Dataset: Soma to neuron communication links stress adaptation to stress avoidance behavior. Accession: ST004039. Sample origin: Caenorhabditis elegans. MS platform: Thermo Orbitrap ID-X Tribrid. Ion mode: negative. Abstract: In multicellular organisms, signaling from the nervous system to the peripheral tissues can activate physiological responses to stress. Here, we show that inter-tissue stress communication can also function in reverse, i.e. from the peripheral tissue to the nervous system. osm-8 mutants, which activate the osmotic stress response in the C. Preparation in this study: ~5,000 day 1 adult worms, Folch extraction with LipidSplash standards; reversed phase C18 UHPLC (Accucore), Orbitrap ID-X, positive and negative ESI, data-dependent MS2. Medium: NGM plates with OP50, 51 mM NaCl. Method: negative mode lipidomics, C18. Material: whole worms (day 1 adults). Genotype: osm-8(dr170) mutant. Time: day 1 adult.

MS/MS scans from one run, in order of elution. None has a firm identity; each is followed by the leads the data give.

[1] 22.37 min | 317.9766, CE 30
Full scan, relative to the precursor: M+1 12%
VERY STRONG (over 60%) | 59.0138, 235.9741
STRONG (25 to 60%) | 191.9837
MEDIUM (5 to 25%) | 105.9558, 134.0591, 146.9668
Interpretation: Likely salt cluster ion: C6H11NO8PNaK-. A better scan would help confirm this. Estimated probability 0.93.

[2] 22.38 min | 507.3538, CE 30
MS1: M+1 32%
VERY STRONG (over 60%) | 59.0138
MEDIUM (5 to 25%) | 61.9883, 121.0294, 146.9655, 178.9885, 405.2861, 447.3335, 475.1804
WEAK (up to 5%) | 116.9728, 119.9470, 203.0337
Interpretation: Candidate ion formulas, none certain: C26H51O9- (score 0.71, explains 48%); C27H47N4O5- (score 0.08, explains 58%). Losses from the precursor: C2H4O2 to 447.3335.

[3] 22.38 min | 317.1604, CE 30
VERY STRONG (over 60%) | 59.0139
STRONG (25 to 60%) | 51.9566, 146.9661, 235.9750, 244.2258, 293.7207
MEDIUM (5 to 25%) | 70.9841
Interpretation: Best ion formula, uncertain: C15H25O7-. Another ion of the same compound would help confirm this. Much of the strong signal is not assigned to this ion. The spectrum may be mixed.

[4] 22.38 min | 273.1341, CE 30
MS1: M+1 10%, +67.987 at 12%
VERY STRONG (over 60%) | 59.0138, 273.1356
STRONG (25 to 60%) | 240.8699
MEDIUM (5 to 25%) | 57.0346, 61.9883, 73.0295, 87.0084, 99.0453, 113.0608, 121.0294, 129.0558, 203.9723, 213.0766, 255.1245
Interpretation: Best ion formula, uncertain: C13H21O6-. Estimated probability 0.75.

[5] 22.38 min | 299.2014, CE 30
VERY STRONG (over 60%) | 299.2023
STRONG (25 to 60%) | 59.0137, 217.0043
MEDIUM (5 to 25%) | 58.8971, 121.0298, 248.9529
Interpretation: Best ion formula, uncertain: C20H27O2-. A better scan would help confirm this. Estimated probability 0.88. The spectrum may be mixed.

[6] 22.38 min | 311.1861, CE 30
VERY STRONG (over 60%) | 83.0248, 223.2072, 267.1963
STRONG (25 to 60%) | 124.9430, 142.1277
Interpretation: Ion C17H27O5-, likely [M-H]- of C17H28O5; structure open. Estimated probability 0.79. The spectrum may be mixed.
Ranked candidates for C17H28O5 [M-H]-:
COC(C)(C)CCCC(C)CC=C(C(=O)O)C(C)=CC(=O)O (0.48)
5-oxo-2-(1-oxododecan-2-yl)oxolane-2-carboxylic acid, CCCCCCCCCCC(C=O)C1(C(=O)O)CCC(=O)O1 (0.12)
not listed (0.40)

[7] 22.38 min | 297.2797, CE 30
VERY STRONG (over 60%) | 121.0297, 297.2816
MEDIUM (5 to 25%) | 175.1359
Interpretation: Best ion formula, uncertain: C19H37O2-. A better scan would help confirm this. The spectrum may be mixed.

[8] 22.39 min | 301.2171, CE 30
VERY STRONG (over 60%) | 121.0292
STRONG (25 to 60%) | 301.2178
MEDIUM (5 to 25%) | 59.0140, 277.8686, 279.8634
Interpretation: Ion C20H29O2-, likely [M-H]- of C20H30O2; structure open. Estimated probability 0.74. The spectrum may be mixed.

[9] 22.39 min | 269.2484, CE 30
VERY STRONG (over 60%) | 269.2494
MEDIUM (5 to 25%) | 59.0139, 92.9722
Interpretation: Ion C17H33O2-, likely [M-H]- of C17H34O2; structure open. A better scan would help confirm this. Estimated probability 0.73. The spectrum may be mixed.

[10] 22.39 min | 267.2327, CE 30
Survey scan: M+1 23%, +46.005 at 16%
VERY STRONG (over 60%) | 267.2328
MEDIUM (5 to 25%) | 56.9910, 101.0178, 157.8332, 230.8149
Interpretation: Best ion formula, uncertain: C17H31O2-. A better scan would help confirm this.

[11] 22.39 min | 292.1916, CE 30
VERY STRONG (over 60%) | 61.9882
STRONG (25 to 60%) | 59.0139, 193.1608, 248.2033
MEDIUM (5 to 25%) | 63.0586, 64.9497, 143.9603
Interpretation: Best ion formula, uncertain: C17H26NO3-. Another ion of the same compound would help confirm this. Estimated probability 0.88. The spectrum may be mixed.

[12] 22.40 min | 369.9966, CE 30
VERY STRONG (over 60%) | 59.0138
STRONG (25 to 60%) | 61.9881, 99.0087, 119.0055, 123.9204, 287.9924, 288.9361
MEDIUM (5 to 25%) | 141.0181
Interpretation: Unassigned. The spectrum may be mixed.

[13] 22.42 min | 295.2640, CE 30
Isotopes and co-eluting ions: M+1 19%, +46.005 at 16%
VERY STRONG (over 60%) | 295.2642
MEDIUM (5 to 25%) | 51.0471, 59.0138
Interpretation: Best ion formula, uncertain: C19H35O2-. A better scan would help confirm this. Estimated probability 0.83.
Ranked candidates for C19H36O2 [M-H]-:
[(E)-heptadec-8-enyl] acetate, CCCCCCCCC=CCCCCCCCOC(C)=O (0.04)
11Z-Heptadecenyl acetate, CCCCCC=CCCCCCCCCCCOC(C)=O (0.04)
[(E)-heptadec-12-enyl] acetate, CCCCC=CCCCCCCCCCCCOC(C)=O (0.04)
not listed (0.88)

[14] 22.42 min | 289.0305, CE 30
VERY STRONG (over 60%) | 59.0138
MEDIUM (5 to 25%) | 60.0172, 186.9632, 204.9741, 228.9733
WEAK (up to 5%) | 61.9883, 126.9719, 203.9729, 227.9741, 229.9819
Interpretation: Unassigned. The spectrum may be mixed.

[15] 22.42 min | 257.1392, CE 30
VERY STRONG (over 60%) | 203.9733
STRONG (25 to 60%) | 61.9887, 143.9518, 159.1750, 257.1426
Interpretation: Best ion formula, uncertain: C13H21O5-. A better scan would help confirm this. The spectrum may be mixed.

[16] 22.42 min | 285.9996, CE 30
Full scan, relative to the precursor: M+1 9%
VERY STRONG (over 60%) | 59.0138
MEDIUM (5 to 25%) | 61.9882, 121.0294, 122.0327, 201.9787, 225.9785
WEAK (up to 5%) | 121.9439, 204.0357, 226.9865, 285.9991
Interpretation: Candidate ion formulas, none certain: C6H10ClN3O6P- (score 0.23, explains 70%); C7H10Cl2N3O5- (score 0.16, explains 65%); C5H10N3O7P2- (score 0.08, explains 65%). Losses from the precursor: C2H4O2 to 225.9785.

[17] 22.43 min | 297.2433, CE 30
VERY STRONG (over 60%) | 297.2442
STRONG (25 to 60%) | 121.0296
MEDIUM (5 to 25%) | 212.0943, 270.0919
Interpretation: Best ion formula, uncertain: C18H33O3-. The spectrum may be mixed.

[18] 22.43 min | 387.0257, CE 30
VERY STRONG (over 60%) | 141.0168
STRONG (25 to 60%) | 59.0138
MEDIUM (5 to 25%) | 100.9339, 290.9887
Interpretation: Likely salt cluster ion: C10H15O10Na4-. Estimated probability 0.89. The spectrum may be mixed.

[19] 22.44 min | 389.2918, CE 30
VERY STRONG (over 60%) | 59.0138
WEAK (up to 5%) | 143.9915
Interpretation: Best ion formula, uncertain: C21H41O6-. A better scan would help confirm this. Estimated probability 0.86. The spectrum may be mixed.

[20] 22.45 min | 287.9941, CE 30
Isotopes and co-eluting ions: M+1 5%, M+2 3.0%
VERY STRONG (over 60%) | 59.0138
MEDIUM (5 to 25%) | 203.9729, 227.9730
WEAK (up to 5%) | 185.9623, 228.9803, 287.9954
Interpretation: Candidate ion formulas, none certain: C8H8N3O5P2- (score 0.48, explains 90%). Losses from the precursor: C2H4O2 to 227.9730.

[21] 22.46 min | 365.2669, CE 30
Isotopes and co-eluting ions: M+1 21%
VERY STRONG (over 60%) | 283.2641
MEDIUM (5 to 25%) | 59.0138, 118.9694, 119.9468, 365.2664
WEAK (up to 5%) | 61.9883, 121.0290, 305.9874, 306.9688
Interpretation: Best ion formula, uncertain: C20H38NaO4-. Another ion of the same compound would help confirm this. Estimated probability 0.85.

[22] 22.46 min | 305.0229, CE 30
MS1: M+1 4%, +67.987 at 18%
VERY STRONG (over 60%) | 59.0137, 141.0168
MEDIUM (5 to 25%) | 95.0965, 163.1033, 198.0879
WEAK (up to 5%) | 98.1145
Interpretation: Likely salt cluster ion: C8H12O8Na3-. A better scan would help confirm this. Estimated probability 0.94.

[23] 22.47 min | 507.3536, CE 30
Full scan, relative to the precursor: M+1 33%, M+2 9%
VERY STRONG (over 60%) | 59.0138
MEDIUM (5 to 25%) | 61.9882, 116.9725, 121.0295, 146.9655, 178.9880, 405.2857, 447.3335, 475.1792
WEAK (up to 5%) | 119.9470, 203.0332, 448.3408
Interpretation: Losses from the precursor: C2H4O2 to 447.3335.

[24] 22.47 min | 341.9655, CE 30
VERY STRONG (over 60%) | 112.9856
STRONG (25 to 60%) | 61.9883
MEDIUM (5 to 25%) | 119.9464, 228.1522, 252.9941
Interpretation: Likely inorganic or metal-containing ion. A better scan would help confirm this. Estimated probability 0.78.

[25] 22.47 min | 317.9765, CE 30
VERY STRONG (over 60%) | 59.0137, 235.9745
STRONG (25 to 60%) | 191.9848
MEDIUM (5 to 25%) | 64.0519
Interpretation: Likely salt cluster ion: C6H11NO8PNaK-. A better scan would help confirm this. Estimated probability 0.93.

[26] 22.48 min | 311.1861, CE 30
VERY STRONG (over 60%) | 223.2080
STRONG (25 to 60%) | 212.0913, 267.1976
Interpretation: Ion C17H27O5-, likely [M-H]- of C17H28O5; structure open. The spectrum may be mixed.

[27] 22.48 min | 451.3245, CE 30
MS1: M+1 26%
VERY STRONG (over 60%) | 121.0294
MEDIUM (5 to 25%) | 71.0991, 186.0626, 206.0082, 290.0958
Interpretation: Candidate ion formulas, none certain: C27H47O3S- (score 0.17, explains 46%).

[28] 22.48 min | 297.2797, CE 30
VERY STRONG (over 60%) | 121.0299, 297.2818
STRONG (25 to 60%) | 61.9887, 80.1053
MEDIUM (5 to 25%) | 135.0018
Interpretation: Best ion formula, uncertain: C19H37O2-. The spectrum may be mixed.

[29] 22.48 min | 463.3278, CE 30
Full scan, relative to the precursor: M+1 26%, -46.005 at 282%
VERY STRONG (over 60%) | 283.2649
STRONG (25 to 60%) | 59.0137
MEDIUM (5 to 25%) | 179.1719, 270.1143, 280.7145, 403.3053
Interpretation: Best ion formula, uncertain: C24H47O8-. Another ion of the same compound would help confirm this. Estimated probability 0.79.
